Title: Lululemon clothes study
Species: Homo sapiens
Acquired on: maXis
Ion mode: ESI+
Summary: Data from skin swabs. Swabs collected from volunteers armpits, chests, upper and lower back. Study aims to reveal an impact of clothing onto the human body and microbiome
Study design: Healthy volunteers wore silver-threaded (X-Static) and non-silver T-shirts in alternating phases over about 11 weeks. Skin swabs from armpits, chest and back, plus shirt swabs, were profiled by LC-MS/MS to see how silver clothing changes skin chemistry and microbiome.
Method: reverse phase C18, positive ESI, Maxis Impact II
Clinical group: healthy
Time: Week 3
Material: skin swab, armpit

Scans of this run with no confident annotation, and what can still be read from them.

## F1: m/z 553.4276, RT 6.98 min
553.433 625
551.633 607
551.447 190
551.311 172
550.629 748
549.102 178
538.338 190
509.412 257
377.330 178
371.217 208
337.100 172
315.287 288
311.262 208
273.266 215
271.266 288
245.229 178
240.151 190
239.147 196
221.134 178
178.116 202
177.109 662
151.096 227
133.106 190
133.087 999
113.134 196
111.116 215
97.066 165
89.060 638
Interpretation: Best ion formula, uncertain: C29H61O9+. This scan alone may not settle the call.

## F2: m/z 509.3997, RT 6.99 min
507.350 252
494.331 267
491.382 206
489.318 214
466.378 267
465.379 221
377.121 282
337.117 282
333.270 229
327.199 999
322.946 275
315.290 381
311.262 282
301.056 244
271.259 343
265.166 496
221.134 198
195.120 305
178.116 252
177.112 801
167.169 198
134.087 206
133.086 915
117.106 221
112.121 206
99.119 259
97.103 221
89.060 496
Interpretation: Best ion formula, uncertain: C27H57O8+. This scan alone may not settle the call.

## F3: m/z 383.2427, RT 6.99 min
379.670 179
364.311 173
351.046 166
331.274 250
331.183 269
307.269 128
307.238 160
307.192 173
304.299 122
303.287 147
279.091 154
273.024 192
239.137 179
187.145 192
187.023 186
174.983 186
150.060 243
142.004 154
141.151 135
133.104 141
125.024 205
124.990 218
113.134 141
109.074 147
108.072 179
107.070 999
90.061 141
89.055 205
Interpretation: Best ion formula, uncertain: C18H39O6S+. This scan alone may not settle the call. Some main peaks are unassigned, so the spectrum may be mixed.

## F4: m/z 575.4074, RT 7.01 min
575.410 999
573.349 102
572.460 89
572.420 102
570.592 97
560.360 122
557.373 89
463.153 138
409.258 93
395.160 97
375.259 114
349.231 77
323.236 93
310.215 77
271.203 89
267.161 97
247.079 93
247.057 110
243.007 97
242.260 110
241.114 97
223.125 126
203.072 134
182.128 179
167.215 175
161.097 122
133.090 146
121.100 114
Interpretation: Best ion formula, uncertain: C29H60NaO9+. This ion alone may not settle the call.

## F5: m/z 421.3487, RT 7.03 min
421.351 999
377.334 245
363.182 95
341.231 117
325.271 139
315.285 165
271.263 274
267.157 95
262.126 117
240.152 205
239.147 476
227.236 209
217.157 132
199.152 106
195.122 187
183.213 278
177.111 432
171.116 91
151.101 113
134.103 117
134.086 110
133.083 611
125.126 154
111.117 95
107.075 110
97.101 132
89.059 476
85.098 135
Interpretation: Best ion formula, uncertain: C23H49O6+. This scan alone may not settle the call.

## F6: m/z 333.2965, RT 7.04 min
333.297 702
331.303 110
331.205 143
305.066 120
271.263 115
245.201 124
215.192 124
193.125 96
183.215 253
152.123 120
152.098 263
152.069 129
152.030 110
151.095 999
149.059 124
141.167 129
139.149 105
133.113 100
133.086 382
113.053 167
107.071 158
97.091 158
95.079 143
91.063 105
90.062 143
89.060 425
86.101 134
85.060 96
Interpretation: Best ion formula, uncertain: C19H41O4+.

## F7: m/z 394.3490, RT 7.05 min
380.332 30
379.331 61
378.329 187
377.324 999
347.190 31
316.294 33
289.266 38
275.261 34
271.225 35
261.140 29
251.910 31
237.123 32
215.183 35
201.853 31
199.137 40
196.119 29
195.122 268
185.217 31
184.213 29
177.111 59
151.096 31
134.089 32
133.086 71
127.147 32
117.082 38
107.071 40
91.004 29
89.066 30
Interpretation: Likely formula C21H44O5 ([M+NH4]+, ion C21H48NO5+). Class: Organooxygen compounds. This scan alone may not settle the call. Confidence 0.92.
Candidates for C21H44O5 [M+NH4]+, with the chance of each: 2-[2-[2-(2-tridecoxyethoxy)ethoxy]ethoxy]ethanol, CCCCCCCCCCCCCOCCOCCOCCOCCO (0.21) | 2-[2-[2-[2-(11-methyldodecoxy)ethoxy]ethoxy]ethoxy]ethanol, CC(C)CCCCCCCCCCOCCOCCOCCOCCO (0.09) | CCCCCCCCCC(C)CCOCCOCCOCCOCCO (in silico) (0.03) | other (0.67)
Assigned peaks: 377.324 = C21H45O5+ loss of NH3 | 195.122 = C8H19O5+ loss of C13H29N

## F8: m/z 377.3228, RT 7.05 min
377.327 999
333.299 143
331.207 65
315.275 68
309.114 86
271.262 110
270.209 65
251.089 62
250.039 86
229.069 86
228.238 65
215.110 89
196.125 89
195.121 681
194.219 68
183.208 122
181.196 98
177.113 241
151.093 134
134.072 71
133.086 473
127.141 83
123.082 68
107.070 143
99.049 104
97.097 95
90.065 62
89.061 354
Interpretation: Best ion formula, uncertain: C21H45O5+. Confidence 0.58.
Candidates for C21H44O5 [M+H]+, with the chance of each: 2-[2-[2-(2-tridecoxyethoxy)ethoxy]ethoxy]ethanol, CCCCCCCCCCCCCOCCOCCOCCOCCO (0.38) | 2-[2-[2-(2-tridecan-6-yloxyethoxy)ethoxy]ethoxy]ethanol, CCCCCCCC(CCCCC)OCCOCCOCCOCCO (0.04) | other (0.58)
Assigned peaks: 377.327 = precursor | 333.299 = C19H41O4+ loss of C2H4O | 271.262 = C17H35O2+ loss of C4H10O3 | 195.121 = C8H19O5+ loss of C13H26 | 181.196 = C13H25+ loss of C8H20O5 | 123.082 = C8H11O+ | 107.070 = C4H11O3+

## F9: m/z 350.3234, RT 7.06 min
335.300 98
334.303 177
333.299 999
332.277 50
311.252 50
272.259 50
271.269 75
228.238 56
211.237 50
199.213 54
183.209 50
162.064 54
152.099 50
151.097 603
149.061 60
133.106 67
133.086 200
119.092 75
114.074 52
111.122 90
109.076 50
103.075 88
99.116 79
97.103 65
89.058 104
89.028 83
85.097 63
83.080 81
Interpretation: [M+NH4]+ of C19H40O4; a weak lead is 2-[2-(2-tridecoxyethoxy)ethoxy]ethanol, CCCCCCCCCCCCCOCCOCCOCCO or something close to it. This scan alone may not settle the call. Confidence 0.55.
Candidates for C19H40O4 [M+NH4]+, with the chance of each: 2-[2-(2-tridecoxyethoxy)ethoxy]ethanol, CCCCCCCCCCCCCOCCOCCOCCO (0.55) | other (0.45)
Assigned peaks: 333.299 = C19H41O4+ loss of NH3 | 272.259 = C16H34NO2+ loss of C3H10O2 | 183.209 = C13H27+ loss of C6H17NO4 | 151.097 = C6H15O4+ loss of C13H29N | 103.075 = C5H11O2+ | 99.116 = C7H15+ | 97.103 = C7H13+

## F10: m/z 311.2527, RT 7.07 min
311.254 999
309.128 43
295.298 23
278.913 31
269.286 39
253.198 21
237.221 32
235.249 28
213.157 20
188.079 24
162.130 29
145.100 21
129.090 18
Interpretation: Ion formula C17H36NaO3+; adduct and structure open. This ion alone may not settle the call.

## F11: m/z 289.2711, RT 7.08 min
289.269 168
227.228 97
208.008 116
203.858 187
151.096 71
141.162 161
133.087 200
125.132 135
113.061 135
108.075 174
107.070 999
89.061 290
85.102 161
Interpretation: Likely formula C17H36O3 ([M+H]+, ion C17H37O3+). This scan alone may not settle the call. Confidence 0.88.
Candidates for C17H36O3 [M+H]+, with the chance of each: 2-(2-tridecoxyethoxy)ethanol, CCCCCCCCCCCCCOCCOCCO (0.10) | other (0.90)
Assigned peaks: 141.162 = C10H21+ loss of C7H16O3 | 125.132 = C9H17+ loss of C8H20O3 | 107.070 = C4H11O3+ loss of C13H26 | 85.102 = C6H13+

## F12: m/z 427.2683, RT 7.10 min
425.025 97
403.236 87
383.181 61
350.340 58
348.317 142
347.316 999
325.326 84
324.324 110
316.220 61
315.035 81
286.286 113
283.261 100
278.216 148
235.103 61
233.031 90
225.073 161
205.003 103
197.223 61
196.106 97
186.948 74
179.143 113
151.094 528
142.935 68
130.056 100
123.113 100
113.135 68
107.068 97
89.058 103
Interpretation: [M+H]+ of C20H42O7S; a weak lead is 2-[2-(2-tetradecoxyethoxy)ethoxy]ethyl hydrogen sulfate, CCCCCCCCCCCCCCOCCOCCOCCOS(=O)(=O)O or something close to it. This scan alone may not settle the call. Confidence 0.57.
Candidates for C20H42O7S [M+H]+, with the chance of each: 2-[2-(2-tetradecoxyethoxy)ethoxy]ethyl hydrogen sulfate, CCCCCCCCCCCCCCOCCOCCOCCOS(=O)(=O)O (0.57) | other (0.43)
Assigned peaks: 347.316 = C20H43O4+ loss of SO3 | 283.261 = C18H35O2+ loss of C2H8O5S | 179.143 = C12H19O+ | 89.058 = C4H9O2+

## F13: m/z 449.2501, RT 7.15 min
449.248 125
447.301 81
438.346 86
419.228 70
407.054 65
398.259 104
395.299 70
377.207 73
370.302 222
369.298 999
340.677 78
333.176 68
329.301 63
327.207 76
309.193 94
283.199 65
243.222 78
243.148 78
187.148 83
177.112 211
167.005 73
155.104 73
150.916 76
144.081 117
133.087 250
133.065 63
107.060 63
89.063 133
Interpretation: Likely 2-[2-(2-tetradecoxyethoxy)ethoxy]ethyl hydrogen sulfate, CCCCCCCCCCCCCCOCCOCCOCCOS(=O)(=O)O or a close isomer (C20H42O7S, [M+Na]+). This scan alone may not settle the call. Confidence 0.73.
Candidates for C20H42O7S [M+Na]+, with the chance of each: 2-[2-(2-tetradecoxyethoxy)ethoxy]ethyl hydrogen sulfate, CCCCCCCCCCCCCCOCCOCCOCCOS(=O)(=O)O (0.73) | other (0.27)
Assigned peaks: 369.298 = C20H42NaO4+ loss of SO3 | 309.193 = C14H29O7+ loss of C6H13NaS | 177.112 = C8H17O4+ | 155.104 = C7H16NaO2+ | 133.087 = C6H13O3+ | 133.065 = C9H9O+

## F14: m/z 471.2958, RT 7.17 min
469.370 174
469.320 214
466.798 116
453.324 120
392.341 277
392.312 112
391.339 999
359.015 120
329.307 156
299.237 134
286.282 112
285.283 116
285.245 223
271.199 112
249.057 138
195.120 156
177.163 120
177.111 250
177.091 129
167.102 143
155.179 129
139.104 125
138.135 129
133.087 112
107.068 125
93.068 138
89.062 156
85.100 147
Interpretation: Best ion formula, uncertain: C22H47O8S+. This scan alone may not settle the call.

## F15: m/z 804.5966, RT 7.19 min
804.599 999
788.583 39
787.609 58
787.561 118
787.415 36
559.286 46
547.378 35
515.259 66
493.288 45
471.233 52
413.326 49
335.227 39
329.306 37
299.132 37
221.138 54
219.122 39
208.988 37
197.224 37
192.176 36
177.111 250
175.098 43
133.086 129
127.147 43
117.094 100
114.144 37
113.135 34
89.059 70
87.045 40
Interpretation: Best ion formula, uncertain: C40H86NO14+. This ion alone may not settle the call. Confidence 0.63.
Assigned peaks: 804.599 = precursor | 788.583 = C39H82NO14+ loss of CH4 | 413.326 = C24H45O5+ | 329.306 = C20H41O3+ | 299.132 = C11H23O9+ | 221.138 = C10H21O5+ | 219.122 = C10H19O5+ | 192.176 = C13H22N+ | 177.111 = C8H17O4+ | 175.098 = C8H15O4+ | 133.086 = C6H13O3+ | 127.147 = C9H19+ | 89.059 = C4H9O2+ | 87.045 = C4H7O2+
